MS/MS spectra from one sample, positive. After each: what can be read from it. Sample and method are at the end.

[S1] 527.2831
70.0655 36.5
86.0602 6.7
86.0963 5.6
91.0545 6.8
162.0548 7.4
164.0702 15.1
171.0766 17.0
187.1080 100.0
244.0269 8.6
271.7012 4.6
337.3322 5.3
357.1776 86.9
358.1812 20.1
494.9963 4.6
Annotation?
Likely formula C23H38N6O8 ([M+H]+, ion C23H39N6O8+). RT = 99 s.
Annotated peaks: 70.0655 C4H8N+ | 86.0602 C4H8NO+ | 86.0963 C5H12N+ | 91.0545 C7H7+ | 162.0548 C9H8NO2+ | 164.0702 C9H10NO2+ | 171.0766 C7H11N2O3+ | 187.1080 C8H15N2O3+ | 357.1776 C15H25N4O6+ (C8H14N2O2 lost)

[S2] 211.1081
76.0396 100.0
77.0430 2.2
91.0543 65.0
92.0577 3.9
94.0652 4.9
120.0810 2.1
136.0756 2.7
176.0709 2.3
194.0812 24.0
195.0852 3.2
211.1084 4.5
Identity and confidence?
[M+NH4]+ of C10H11NO3, probably Phenylacetylglycine, O=C(O)CNC(=O)Cc1ccccc1. Class: Carboxylic acids and derivatives. RT = 105 s.
Annotated peaks: 76.0396 C2H6NO2+ (C8H9NO lost) | 91.0543 C7H7+ benzyl/tropylium | 94.0652 C6H8N+ (C4H7NO3 lost) | 194.0812 C10H12NO3+ (NH3 lost) | 211.1084 C10H15N2O3+ (precursor)
Structure candidates for C10H11NO3 [M+NH4]+, most likely first: Phenylacetylglycine, O=C(O)CNC(=O)Cc1ccccc1 0.90 | other 0.10

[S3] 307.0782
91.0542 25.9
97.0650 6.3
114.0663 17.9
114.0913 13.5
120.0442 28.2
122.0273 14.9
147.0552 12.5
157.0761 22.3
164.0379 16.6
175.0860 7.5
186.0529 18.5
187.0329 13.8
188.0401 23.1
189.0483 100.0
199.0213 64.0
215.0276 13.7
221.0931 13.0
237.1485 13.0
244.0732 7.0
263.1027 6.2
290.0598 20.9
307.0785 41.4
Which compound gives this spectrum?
Ion formula probably C13H16NaO7+. A better scan would help confirm this. Much of the strong signal is not assigned to this ion. RT = 101 s

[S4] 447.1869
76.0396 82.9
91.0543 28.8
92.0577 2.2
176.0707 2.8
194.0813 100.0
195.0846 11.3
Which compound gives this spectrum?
By mass alone: 91.0543 C7H7+, 76.0396 C2H6NO2+. No formula scored well. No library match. RT = 103 s

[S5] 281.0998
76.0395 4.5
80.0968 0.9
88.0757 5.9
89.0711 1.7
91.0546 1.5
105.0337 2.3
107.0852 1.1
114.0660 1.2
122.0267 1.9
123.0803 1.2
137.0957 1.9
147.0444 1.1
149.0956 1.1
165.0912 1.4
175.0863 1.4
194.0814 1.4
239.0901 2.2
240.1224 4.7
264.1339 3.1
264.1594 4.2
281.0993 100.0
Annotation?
Neutral losses: C2H2O to 239.0901. By mass alone: 114.0660 C4H8N3O+, 107.0852 C8H11+, 91.0546 C7H7+, 89.0711 C3H9N2O+, 88.0757 C4H10NO+, 76.0395 C2H6NO2+. No formula scored well. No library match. RT = 104 s

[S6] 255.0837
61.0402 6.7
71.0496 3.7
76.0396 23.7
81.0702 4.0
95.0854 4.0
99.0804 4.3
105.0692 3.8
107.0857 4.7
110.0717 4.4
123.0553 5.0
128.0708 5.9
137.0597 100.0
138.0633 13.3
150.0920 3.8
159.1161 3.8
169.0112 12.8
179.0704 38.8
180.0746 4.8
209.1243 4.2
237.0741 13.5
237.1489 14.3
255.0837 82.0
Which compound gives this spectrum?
Neutral losses: H2O to 237.0741. By mass alone: 76.0396 C2H6NO2+. No formula scored well. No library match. RT = 97 s

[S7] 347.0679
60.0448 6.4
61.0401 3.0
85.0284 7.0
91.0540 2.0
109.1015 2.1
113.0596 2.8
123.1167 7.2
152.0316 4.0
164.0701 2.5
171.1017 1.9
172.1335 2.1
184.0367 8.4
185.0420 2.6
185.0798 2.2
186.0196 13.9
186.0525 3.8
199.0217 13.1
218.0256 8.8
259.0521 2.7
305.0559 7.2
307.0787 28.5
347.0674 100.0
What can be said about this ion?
Likely formula C14H16N2O5S ([M+Na]+, ion C14H16N2NaO5S+). This ion alone may not settle the call. RT = 98 s.
Annotated peaks: 60.0448 C2H6NO+ | 85.0284 C4H5O2+ | 91.0540 C7H7+ | 109.1015 C8H13+ | 113.0596 C6H9O2+ | 152.0316 C5H7NNaO3+ (C9H9NO2S lost) | 164.0701 C9H10NO2+ (C5H6NNaO3S lost) | 184.0367 C9H7NNaO2+ (C5H9NO3S lost) | 186.0525 C9H9NNaO2+ (C5H7NO3S lost) | 199.0217 C12H7OS+ (C2H9N2NaO4 lost) | 218.0256 C9H9NNaO2S+ (C5H7NO3 lost) | 259.0521 C11H12N2NaO2S+ (C3H4O3 lost) | 305.0559 C12H14N2NaO4S+ (C2H2O lost) | 347.0674 C14H16N2NaO5S+ (precursor)

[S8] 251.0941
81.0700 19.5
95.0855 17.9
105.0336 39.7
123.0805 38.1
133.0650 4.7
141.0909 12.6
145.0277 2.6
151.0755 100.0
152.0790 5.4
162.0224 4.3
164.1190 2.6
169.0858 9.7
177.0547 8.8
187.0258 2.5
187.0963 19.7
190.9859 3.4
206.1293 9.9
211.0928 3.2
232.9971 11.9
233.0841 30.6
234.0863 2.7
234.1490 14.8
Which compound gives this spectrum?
Neutral losses: H2O to 233.0841. Formula candidates: C13H16ClN2O+, score 0.70; C10H19O5S+, score 0.24. If right, neutral C13H15ClN2O, [M+H]+. If C13H16ClN2O+: fragment formulas: 233.0841 C13H14ClN2+, 133.0650 C9H9O+, 123.0805 C8H11O+, 105.0336 C7H5O+, 95.0855 C7H11+, 81.0700 C6H9+. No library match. RT = 98 s

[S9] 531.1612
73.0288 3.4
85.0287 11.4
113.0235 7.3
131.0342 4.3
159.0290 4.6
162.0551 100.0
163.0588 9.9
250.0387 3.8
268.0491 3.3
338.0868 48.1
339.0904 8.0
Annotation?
By mass alone: 113.0235 C5H5O3+, 85.0287 C4H5O2+. Formula candidates: C25H27N2O11+, score 0.38. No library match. RT = 104 s

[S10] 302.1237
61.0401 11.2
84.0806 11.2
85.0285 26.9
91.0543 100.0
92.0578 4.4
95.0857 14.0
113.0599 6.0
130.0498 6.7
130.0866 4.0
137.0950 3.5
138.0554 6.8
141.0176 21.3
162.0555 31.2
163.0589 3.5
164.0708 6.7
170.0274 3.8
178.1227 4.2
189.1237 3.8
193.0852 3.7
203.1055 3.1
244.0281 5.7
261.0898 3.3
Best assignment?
Ion formula probably C13H20NO7+. This ion alone may not settle the call. RT = 100 s.
Annotated peaks: 85.0285 C4H5O2+ | 91.0543 C7H7+ | 95.0857 C7H11+ | 113.0599 C6H9O2+ (C7H11NO5 lost) | 141.0176 C6H5O4+ (C7H15NO3 lost) | 162.0555 C9H8NO2+ (C4H12O5 lost) | 164.0708 C9H10NO2+ (C4H10O5 lost) | 178.1227 C11H16NO+ (C2H4O6 lost)

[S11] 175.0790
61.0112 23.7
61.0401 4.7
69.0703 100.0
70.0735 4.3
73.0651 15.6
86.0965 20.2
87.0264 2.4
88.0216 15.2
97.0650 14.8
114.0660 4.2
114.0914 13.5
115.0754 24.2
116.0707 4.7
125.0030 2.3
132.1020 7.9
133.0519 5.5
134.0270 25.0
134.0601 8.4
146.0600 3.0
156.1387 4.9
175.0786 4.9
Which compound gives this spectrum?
By mass alone: 115.0754 C6H11O2+, 114.0914 C6H12NO+, 97.0650 C6H9O+, 73.0651 C4H9O+, 69.0703 C5H9+. No formula scored well. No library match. RT = 97 s

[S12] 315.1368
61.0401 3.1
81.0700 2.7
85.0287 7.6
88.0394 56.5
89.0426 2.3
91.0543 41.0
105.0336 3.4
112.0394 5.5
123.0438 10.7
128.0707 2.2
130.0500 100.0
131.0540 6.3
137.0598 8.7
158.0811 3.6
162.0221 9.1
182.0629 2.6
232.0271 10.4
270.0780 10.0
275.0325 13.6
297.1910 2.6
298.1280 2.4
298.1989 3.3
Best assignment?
Ion formula probably C14H23N2O4S+. RT = 97 s.
Annotated peaks: 85.0287 C4H5O2+ | 88.0394 C3H6NO2+ | 91.0543 C7H7+ | 112.0394 C5H6NO2+ | 123.0438 C7H7O2+ (C7H16N2O2S lost) | 130.0500 C5H8NO3+ (C9H15NOS lost) | 137.0598 C8H9O2+ (C6H14N2O2S lost) | 162.0221 C5H8NO3S+ (C9H15NO lost)

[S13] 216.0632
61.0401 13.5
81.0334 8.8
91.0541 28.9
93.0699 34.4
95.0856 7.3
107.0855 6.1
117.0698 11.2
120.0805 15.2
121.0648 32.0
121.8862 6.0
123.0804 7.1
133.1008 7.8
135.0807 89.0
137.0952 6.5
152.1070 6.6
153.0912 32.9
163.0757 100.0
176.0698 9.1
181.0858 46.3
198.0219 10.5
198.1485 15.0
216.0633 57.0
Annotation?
[M+Na]+ of C10H11NO3, probably Phenylacetylglycine, O=C(O)CNC(=O)Cc1ccccc1. Class: Carboxylic acids and derivatives. This ion alone may not settle the call. RT = 103 s.
Annotated peaks: 81.0334 C5H5O+ (C5H6NNaO2 lost) | 91.0541 C7H7+ benzyl/tropylium | 93.0699 C7H9+ (*Cc1ccccc1) | 95.0856 C7H11+ (C3NNaO3 lost) | 107.0855 C8H11+ (C2NNaO3 lost) | 117.0698 C9H9+ (CH2NNaO3 lost) | 120.0805 C8H10N+ (C2HNaO3 lost) | 121.0648 C8H9O+ (*C(=O)Cc1ccccc1) | 123.0804 C8H11O+ (C2NNaO2 lost) | 135.0807 C9H11O+ (CNNaO2 lost) | 163.0757 C10H11O2+ (NNaO lost) | 176.0698 C10H10NO2+ (HNaO lost) | 216.0633 C10H11NNaO3+ (precursor)

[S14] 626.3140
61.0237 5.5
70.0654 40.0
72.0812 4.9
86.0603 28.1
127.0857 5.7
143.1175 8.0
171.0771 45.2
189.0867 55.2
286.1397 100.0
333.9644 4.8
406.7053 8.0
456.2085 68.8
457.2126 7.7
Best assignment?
Ion formula probably C27H44N7O10+. RT = 96 s.
Annotated peaks: 70.0654 C4H8N+ | 72.0812 C4H10N+ | 86.0603 C4H8NO+ | 143.1175 C7H15N2O+ | 171.0771 C7H11N2O3+ | 189.0867 C7H13N2O4+ | 456.2085 C19H30N5O8+ (C8H14N2O2 lost)

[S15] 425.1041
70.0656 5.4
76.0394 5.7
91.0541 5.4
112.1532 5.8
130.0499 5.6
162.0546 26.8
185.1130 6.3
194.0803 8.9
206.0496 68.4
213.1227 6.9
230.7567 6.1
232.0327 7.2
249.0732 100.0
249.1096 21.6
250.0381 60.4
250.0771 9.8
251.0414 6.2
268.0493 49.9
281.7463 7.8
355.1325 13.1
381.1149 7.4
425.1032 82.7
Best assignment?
Neutral losses: C6H8O6 to 249.0732. By mass alone: 130.0499 C5H8NO3+, 91.0541 C7H7+, 76.0394 C2H6NO2+, 70.0656 C4H8N+. No formula scored well. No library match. RT = 105 s

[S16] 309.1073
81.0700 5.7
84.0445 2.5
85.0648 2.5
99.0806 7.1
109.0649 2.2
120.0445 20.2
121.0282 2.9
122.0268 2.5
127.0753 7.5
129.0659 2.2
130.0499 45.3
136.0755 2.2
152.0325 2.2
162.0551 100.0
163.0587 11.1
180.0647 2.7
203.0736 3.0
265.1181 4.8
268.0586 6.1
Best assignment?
By mass alone: 130.0499 C5H8NO3+, 99.0806 C6H11O+, 81.0700 C6H9+. Formula candidates: C14H17N2O6+, score 0.14. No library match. RT = 96 s

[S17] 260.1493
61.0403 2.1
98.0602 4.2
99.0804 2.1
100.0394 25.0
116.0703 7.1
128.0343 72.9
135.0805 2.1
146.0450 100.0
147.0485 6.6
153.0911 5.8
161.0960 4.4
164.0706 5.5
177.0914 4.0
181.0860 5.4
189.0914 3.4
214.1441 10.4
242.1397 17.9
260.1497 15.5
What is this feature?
Likely formula C12H21NO5 ([M+H]+, ion C12H22NO5+). Class: Carboxylic acids and derivatives. RT = 104 s.
Annotated peaks: 98.0602 C5H8NO+ (C7H14O4 lost) | 100.0394 C4H6NO2+ (C8H16O3 lost) | 116.0703 C5H10NO2+ (C7H12O3 lost) | 128.0343 C5H6NO3+ (C7H16O2 lost) | 146.0450 C5H8NO4+ (C7H14O lost) | 153.0911 C9H13O2+ (C3H9NO3 lost) | 161.0960 C11H13O+ (CH9NO4 lost) | 164.0706 C9H10NO2+ (C3H12O3 lost) | 177.0914 C11H13O2+ (CH9NO3 lost) | 181.0860 C10H13O3+ (C2H9NO2 lost) | 214.1441 C11H20NO3+ (CH2O2 lost) | 242.1397 C12H20NO4+ (H2O lost) | 260.1497 C12H22NO5+ (precursor)

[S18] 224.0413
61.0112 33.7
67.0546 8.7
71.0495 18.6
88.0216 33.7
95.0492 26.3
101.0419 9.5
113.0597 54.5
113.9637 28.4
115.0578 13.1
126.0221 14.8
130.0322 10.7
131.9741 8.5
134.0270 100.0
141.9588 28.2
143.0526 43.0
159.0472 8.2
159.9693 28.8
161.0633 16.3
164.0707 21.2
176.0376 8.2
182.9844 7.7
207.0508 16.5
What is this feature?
Likely formula C7H13NO3S2 ([M+H]+, ion C7H14NO3S2+). RT = 99 s.
Annotated peaks: 61.0112 C2H5S+ (C5H9NO3S lost) | 67.0546 C5H7+ (C2H7NO3S2 lost) | 71.0495 C4H7O+ (C3H7NO2S2 lost) | 88.0216 C3H6NS+ (C4H8O3S lost) | 95.0492 C6H7O+ (CH7NO2S2 lost) | 101.0419 C5H9S+ (C2H5NO3S lost) | 113.0597 C6H9O2+ (CH5NOS2 lost) | 113.9637 C3NO2S+ (C4H14OS lost) | 115.0578 C6H11S+ (CH3NO3S lost) | 126.0221 C2H8NO3S+ (C5H6S lost) | 130.0322 C5H8NOS+ (C2H6O2S lost) | 131.9741 C3H2NO3S+ (C4H12S lost) | 134.0270 C4H8NO2S+ (C3H6OS lost) | 143.0526 C7H11OS+ (H3NO2S lost) | 159.0472 C7H11O2S+ (H3NOS lost) | 161.0633 C7H13O2S+ (HNOS lost) | 176.0376 C6H10NO3S+ (CH4S lost)
Structure candidates for C7H13NO3S2 [M+H]+, most likely first: 2-acetamido-3-(methylsulfanylmethylsulfanyl)propanoic acid, CSCSCC(NC(C)=O)C(=O)O 0.26 | other 0.74

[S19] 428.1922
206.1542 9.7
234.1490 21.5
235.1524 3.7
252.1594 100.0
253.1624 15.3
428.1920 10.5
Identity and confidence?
Ion formula probably C20H30NO9+. RT = 101 s.
Annotated peaks: 206.1542 C13H20NO+ | 234.1490 C14H20NO2+ (C6H10O7 lost) | 252.1594 C14H22NO3+ (C6H8O6 lost) | 428.1920 C20H30NO9+ (precursor)

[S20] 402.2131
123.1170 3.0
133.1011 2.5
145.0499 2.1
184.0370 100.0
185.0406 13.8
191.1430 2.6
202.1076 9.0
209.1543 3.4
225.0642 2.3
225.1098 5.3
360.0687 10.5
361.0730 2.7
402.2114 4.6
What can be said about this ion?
Ion formula C19H32NO8+; adduct and structure open. Class: Carboxylic acids and derivatives. A better scan would help confirm this. RT = 101 s.
Annotated peaks: 184.0370 C8H8O5+• | 202.1076 C9H16NO4+ | 402.2114 C19H32NO8+ (precursor)

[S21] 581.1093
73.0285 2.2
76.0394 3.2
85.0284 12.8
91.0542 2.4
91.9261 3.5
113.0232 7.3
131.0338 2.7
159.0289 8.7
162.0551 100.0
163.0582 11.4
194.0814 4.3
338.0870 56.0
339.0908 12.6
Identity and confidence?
By mass alone: 113.0232 C5H5O3+, 85.0284 C4H5O2+. No formula scored well. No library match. RT = 102 s

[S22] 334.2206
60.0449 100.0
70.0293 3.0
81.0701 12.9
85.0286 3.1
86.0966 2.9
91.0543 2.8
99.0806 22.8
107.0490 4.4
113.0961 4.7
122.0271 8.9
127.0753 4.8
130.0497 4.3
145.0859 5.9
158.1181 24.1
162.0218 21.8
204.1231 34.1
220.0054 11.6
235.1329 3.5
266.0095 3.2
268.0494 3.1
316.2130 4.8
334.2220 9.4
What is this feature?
By mass alone: 99.0806 C6H11O+, 81.0701 C6H9+, 60.0449 C2H6NO+. No formula scored well. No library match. RT = 103 s

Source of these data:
Species: Rattus norvegicus
Mass spectrometer: Q Exactive
Preparation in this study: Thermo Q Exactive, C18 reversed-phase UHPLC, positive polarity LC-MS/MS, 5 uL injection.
Method: C18 RP-UHPLC, Q Exactive, positive mode
Material: urine
Keywords: Urine, Plasma, metabolomics
